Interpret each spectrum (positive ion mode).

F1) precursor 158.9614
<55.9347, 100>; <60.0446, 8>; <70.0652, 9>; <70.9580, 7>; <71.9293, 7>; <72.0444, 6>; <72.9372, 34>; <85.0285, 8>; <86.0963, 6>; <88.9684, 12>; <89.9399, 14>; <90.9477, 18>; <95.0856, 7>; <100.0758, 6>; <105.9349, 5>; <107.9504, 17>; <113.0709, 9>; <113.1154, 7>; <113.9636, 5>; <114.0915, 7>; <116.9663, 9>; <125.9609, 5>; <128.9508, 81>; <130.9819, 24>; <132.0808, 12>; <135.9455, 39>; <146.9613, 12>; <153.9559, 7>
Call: Reads as inorganic or metal-containing ion. Estimated probability 0.80. Elutes at 0.9 min.

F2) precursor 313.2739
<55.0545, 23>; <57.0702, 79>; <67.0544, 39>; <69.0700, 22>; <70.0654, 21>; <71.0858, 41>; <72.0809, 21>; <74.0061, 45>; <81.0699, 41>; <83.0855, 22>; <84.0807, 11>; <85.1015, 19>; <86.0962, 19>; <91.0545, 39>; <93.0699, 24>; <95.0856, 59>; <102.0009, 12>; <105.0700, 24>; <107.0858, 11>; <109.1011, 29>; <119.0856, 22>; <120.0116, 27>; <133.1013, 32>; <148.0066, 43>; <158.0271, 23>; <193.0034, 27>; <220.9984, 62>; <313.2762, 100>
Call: By mass alone: 109.1011 C8H13+, 107.0858 C8H11+, 105.0700 C8H9+, 95.0856 C7H11+, 93.0699 C7H9+, 91.0545 C7H7+, 86.0962 C5H12N+, 85.1015 C6H13+, 84.0807 C5H10N+, 83.0855 C6H11+, 81.0699 C6H9+, 72.0809 C4H10N+, 71.0858 C5H11+, 70.0654 C4H8N+, 69.0700 C5H9+, 67.0544 C5H7+, 57.0702 C4H9+, 55.0545 C4H7+. No formula scored well. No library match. Elutes at 0.9 min.

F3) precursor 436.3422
<57.0703, 12> (C4H9+); <71.0856, 11> (C5H11+); <73.0337, 3>; <123.8758, 3>; <149.0234, 100> (C8H5O3+); <167.0338, 14> (C8H7O4+); <215.0656, 3>; <382.8395, 3>
Call: Ion C26H46NO4+, likely [M+NH4]+ of C26H42O4; structure open. Class: Benzene and substituted derivatives. Estimated probability 0.92. Elutes at 0.9 min.
Candidates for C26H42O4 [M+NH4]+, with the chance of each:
- Dinonyl phthalate, CCCCCCCCCOC(=O)c1ccccc1C(=O)OCCCCCCCCC: 0.11
- Octyl decyl phthalate, CCCCCCCCCCOC(=O)c1ccccc1C(=O)OCCCCCCCC: 0.05
- 1-O-heptyl 2-O-undecyl benzene-1,2-dicarboxylate, CCCCCCCCCCCOC(=O)c1ccccc1C(=O)OCCCCCCC: 0.04
- bis(2-ethylheptyl) benzene-1,2-dicarboxylate, CCCCCC(CC)COC(=O)c1ccccc1C(=O)OCC(CC)CCCCC: 0.03
- other: 0.77

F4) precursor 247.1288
<55.0546, 9> (C4H7+); <56.9652, 3>; <67.0545, 2>; <69.0701, 3>; <70.0653, 6> (C4H8N+); <72.0808, 100> (C4H10N+); <84.0444, 30> (C4H6NO+); <86.0964, 20> (C5H12N+); <88.0394, 5> (C3H6NO2+); <98.9843, 11>; <102.0551, 4>; <118.0862, 23> (C5H12NO2+); <120.0808, 4> (C8H10N+); <130.0502, 5> (C5H8NO3+); <131.0016, 5>; <132.1019, 5> (C6H14NO2+); <136.9312, 11>; <148.0604, 14> (C5H10NO4+ loss of C5H9NO); <149.0118, 4>; <154.9419, 12>; <172.9524, 8>; <173.0214, 4>; <184.0972, 8> (C9H14NO3+ loss of CH5NO2); <201.1231, 5> (C9H17N2O3+ loss of CH2O2); <214.9247, 3>; <228.9792, 23>; <230.1018, 4> (C10H16NO5+ loss of NH3); <247.1284, 19> (C10H19N2O5+ (precursor))
Call: [M+H]+ of C10H18N2O5; best candidate, uncertain: gamma-glutamylvaline, CC(C)C(NC(=O)CCC(N)C(=O)O)C(=O)O. Class: Carboxylic acids and derivatives. Estimated probability 0.63. Elutes at 0.8 min.
Candidates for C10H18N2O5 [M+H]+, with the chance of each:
- gamma-glutamylvaline, CC(C)C(NC(=O)CCC(N)C(=O)O)C(=O)O: 0.63
- 2-amino-5-[[(1S)-1-carboxybutyl]amino]-5-oxopentanoic acid, CCCC(NC(=O)CCC(N)C(=O)O)C(=O)O: 0.04
- other: 0.33

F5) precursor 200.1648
<55.9348, 26>; <67.0544, 9> (C5H7+); <69.0700, 27> (C5H9+); <70.0653, 41> (C4H8N+); <71.0856, 21> (C5H11+); <72.0809, 13> (C4H10N+); <72.9371, 10>; <84.0445, 39> (C4H6NO+); <84.0808, 29> (C5H10N+); <86.0965, 56> (C5H12N+); <88.0394, 13> (C3H6NO2+); <98.0601, 24> (C5H8NO+); <98.0965, 22> (C6H12N+); <112.0754, 11> (C6H10NO+ loss of C5H12O); <128.9510, 39>; <130.0499, 12>; <135.9452, 19>; <154.0863, 26>; <154.1056, 10>; <154.1226, 24> (C9H16NO+ loss of C2H6O); <154.1591, 100> (C10H20N+ loss of CH2O2); <155.0814, 31>; <158.9611, 18>; <172.0757, 12>; <176.9821, 26>; <182.1175, 10>; <183.0768, 28>; <200.1646, 87> (C11H22NO2+ (precursor))
Call: Best ion formula, uncertain: C11H22NO2+. Estimated probability 0.89. Elutes at 1.0 min.

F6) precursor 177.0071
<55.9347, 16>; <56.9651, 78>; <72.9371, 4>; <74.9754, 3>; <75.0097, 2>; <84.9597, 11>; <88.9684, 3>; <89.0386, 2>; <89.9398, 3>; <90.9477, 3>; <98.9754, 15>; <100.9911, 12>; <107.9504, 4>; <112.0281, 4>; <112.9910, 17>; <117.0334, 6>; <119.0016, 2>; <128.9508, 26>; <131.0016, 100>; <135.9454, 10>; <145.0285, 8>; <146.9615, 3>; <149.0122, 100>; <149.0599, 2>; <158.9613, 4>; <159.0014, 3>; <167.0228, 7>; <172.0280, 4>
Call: Reads as inorganic or metal-containing ion. Estimated probability 0.80. Elutes at 1.0 min.

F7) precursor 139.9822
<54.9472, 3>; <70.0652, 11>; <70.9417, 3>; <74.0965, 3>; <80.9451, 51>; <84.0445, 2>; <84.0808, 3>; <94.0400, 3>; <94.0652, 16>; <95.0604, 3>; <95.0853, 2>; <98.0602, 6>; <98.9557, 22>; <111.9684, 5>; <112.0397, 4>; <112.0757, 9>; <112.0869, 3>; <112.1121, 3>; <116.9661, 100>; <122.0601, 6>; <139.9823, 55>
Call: Reads as inorganic or metal-containing ion. Estimated probability 0.80. Elutes at 0.9 min.

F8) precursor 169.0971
<67.0544, 5> (C5H7+); <70.0652, 84> (C4H8N+ loss of C4H5NO2); <72.0445, 11> (C3H6NO+ loss of C5H7NO); <80.0495, 4> (C5H6N+ loss of C3H7NO2); <81.0700, 10> (C6H9+ loss of C2H4N2O2); <84.0444, 9> (C4H6NO+ loss of C4H7NO); <95.0856, 6> (C7H11+ loss of CH2N2O2); <96.0809, 6> (C6H10N+ loss of C2H3NO2); <98.0601, 17> (C5H8NO+ loss of C3H5NO); <99.0553, 9> (C4H7N2O+ loss of C4H6O); <106.0288, 9> (C6H4NO+ loss of C2H9NO); <121.0841, 4>; <123.0553, 18> (C6H7N2O+ loss of C2H6O); <123.0806, 7>; <124.0394, 6> (C6H6NO2+ loss of C2H7N); <124.0760, 5> (C7H10NO+ loss of CH3NO); <126.0302, 9>; <128.0192, 5>; <134.0601, 7> (C8H8NO+ loss of H2O + NH3); <141.0409, 13>; <141.0547, 8>; <141.0662, 6> (C6H9N2O2+ loss of C2H4); <141.1022, 11> (C7H13N2O+ loss of CO); <151.0870, 7> (C8H11N2O+ loss of H2O); <152.0091, 5>; <152.0344, 12>; <152.0707, 20> (C8H10NO2+ loss of NH3); <169.0972, 100> (C8H13N2O2+ (precursor))
Call: [M+H]+ of C8H12N2O2; best candidate, uncertain: Cyclo(-Ala-Pro), CC1N=C(O)C2CCCN2C1=O. Estimated probability 0.67. Elutes at 0.8 min.
Candidates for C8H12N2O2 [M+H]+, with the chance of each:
- Cyclo(-Ala-Pro), CC1N=C(O)C2CCCN2C1=O: 0.67
- N-prop-2-enoylpyrrolidine-2-carboxamide, C=CC(=O)NC(=O)C1CCCN1: 0.05
- other: 0.28

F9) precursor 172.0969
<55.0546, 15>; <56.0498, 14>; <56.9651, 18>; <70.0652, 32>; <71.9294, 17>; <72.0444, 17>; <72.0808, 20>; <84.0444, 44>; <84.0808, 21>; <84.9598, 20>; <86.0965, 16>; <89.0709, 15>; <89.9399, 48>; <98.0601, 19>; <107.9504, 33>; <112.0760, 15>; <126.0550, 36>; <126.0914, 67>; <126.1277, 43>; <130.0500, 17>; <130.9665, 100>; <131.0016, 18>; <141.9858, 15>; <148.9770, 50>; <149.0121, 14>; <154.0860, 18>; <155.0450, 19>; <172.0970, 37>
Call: Ion C8H14NO3+, likely [M+H]+ of C8H13NO3; structure open. Elutes at 1.0 min.

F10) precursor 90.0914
<56.9651, 13>; <70.0652, 8>; <72.0809, 100> (C4H10N+ loss of H2O); <79.0179, 2>; <90.0914, 48> (C4H12NO+ (precursor))
Call: Tentatively Dimethylethanolamine, CN(C)CCO or a related isomer (C4H11NO, [M+H]+). Class: Organonitrogen compounds. Estimated probability 0.51. Elutes at 0.9 min.
Candidates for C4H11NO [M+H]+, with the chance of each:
- Dimethylethanolamine, CN(C)CCO: 0.49
- other: 0.51

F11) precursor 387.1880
<55.0544, 4> (C4H7+); <67.0544, 4>; <70.0652, 100> (C4H8N+); <72.0808, 12> (C4H10N+); <81.0697, 6> (C6H9+); <84.0446, 11> (C4H6NO+); <84.0809, 40> (C5H10N+); <93.0698, 10> (C7H9+); <95.0857, 6> (C7H11+); <105.0698, 4>; <107.0856, 11> (C8H11+); <110.0714, 24> (C5H8N3+); <113.0598, 12> (C6H9O2+); <115.0754, 4>; <116.0707, 3>; <119.0855, 6> (C9H11+); <120.0806, 28> (C8H10N+); <121.1014, 5> (C9H13+); <129.1022, 13> (C6H13N2O+); <131.0859, 3>; <145.1011, 5> (C11H13+); <157.1008, 5> (C12H13+); <159.1173, 4> (C12H15+); <209.1333, 5>; <217.1340, 5> (C13H17N2O+); <351.2311, 10>; <369.2414, 9>; <369.2807, 20>
Call: Best ion formula, uncertain: C16H27N4O7+. Another ion of the same compound would help confirm this. Estimated probability 0.57. Elutes at 0.9 min.

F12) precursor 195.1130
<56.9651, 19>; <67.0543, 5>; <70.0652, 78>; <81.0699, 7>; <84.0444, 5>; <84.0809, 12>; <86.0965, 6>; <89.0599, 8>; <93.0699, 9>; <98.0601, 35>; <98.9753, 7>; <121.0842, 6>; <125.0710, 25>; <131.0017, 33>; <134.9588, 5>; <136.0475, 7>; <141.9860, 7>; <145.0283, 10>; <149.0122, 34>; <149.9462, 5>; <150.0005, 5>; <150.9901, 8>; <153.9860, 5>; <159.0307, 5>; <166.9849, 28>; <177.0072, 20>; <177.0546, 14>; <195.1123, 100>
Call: Best ion formula, uncertain: C10H15N2O2+. Elutes at 0.9 min.

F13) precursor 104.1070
<56.0499, 1>; <58.0654, 17> (C3H8N+ loss of C2H6O); <59.0732, 1>; <60.0811, 33> (C3H10N+ loss of C2H4O); <61.0109, 2>; <69.0336, 1>; <76.0262, 2>; <86.0601, 2>; <86.0964, 2> (C5H12N+ loss of H2O); <87.0441, 4>; <104.1070, 100> (C5H14NO+ (precursor))
Call: Tentatively Choline, C[N+](C)(C)CCO or a related isomer (C5H14NO, [M]+). Class: Organonitrogen compounds. Estimated probability 0.67. Elutes at 1.0 min.
Candidates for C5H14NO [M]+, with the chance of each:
- Choline, C[N+](C)(C)CCO: 0.47
- other: 0.53

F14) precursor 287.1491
<69.0336, 16> (C4H5O+); <112.0506, 13>; <113.0597, 100> (C6H9O2+); <136.0619, 9>
Call: [M+H]+ of C14H22O6; best candidate, uncertain: C=C(C)C(=O)OCCOCCOCCOC(=O)C(=C)C. Estimated probability 0.68. Elutes at 1.0 min.
Candidates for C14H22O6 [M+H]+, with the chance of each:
- C=C(C)C(=O)OCCOCCOCCOC(=O)C(=C)C: 0.68
- other: 0.32

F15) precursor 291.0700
<56.0498, 3>; <70.0652, 3>; <72.0809, 6> (C4H10N+); <84.0445, 22> (C4H6NO+); <93.0700, 3>; <116.0706, 11> (C5H10NO2+); <130.0499, 8> (C5H8NO3+); <145.0494, 3>; <159.0278, 100> (C5H4N4NaO+); <162.0763, 11>; <273.2212, 3>; <291.0704, 19> (C10H12N4NaO5+ (precursor))
Call: [M+Na]+ of C10H12N4O5, probably Inosine, O=c1nc[nH]c2c1ncn2C1OC(CO)C(O)C1O. Class: Purine nucleosides. Estimated probability 0.78. Elutes at 0.9 min.
Candidates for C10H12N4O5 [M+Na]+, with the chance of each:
- Inosine, O=c1nc[nH]c2c1ncn2C1OC(CO)C(O)C1O: 0.78
- other: 0.22

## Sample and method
Organism: Mus musculus
Acquired on: Q Exactive
Study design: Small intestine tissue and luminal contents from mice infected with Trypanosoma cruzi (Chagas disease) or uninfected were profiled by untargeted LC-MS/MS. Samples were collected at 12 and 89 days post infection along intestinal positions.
Setting: ileum
Material: small intestine tissue
Time: 89 days post infection
Treatment: uninfected control
Health: healthy
Method: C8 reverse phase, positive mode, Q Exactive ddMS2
Distance from anus: 10 cm
Study: Mice GIMap Small-Intestine Positive
MassIVE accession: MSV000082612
